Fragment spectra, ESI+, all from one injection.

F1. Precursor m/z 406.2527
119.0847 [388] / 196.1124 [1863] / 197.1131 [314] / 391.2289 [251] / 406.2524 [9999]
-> Likely diAMS, CC(C)(c1ccccc1)c1ccc(Nc2ccc(C(C)(C)c3ccccc3)cc2)cc1 (C30H31N, [M+H]+). Likely class: Benzene and substituted derivatives. tR 10.4 min.
Peak formulas, by exact mass: 406.2524 C30H32N+ (precursor); 196.1124 C14H14N+; 119.0847 C9H11+ from *C(C)(C)c1ccccc1
Chance of each structure for C30H31N [M+H]+: diAMS, CC(C)(c1ccccc1)c1ccc(Nc2ccc(C(C)(C)c3ccccc3)cc2)cc1 84%; none of these 16%

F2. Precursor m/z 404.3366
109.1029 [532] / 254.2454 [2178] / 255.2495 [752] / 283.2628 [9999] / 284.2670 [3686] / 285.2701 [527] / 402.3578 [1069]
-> Tentative composition C22H46NO5+. This scan alone may not settle the call. tR 8.0 min.
Peak formulas, by exact mass: 283.2628 C18H35O2+; 254.2454 C16H32NO+; 109.1029 C8H13+

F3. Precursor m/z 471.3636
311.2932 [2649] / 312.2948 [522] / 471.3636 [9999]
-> Likely formula C25H52O6 ([M+Na]+, ion C25H52NaO6+). This ion alone may not settle the call. tR 9.9 min.
Peak formulas, by exact mass: 471.3636 C25H52NaO6+ (precursor); 311.2932 C20H39O2+

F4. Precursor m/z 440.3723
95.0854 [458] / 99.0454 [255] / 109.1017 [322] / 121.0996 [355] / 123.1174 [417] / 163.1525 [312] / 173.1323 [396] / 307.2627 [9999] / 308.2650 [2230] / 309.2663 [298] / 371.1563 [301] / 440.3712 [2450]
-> Tentative composition C26H50NO4+. tR 8.2 min.
Peak formulas, by exact mass: 440.3712 C26H50NO4+ (precursor); 307.2627 C20H35O2+; 123.1174 C9H15+; 95.0854 C7H11+
Chance of each structure for C26H50NO4 [M]+: CCCCCC=CCC=CCCCCCCCC(=O)OCC[N+](C)(C)CCOCCO (in silico) 17%; none of these 83%

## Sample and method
Organism listed for the study: Homo sapiens
MS platform: maXis
Sample: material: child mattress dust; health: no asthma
Dataset: Mattress Dust
Keywords: asthma
Accession: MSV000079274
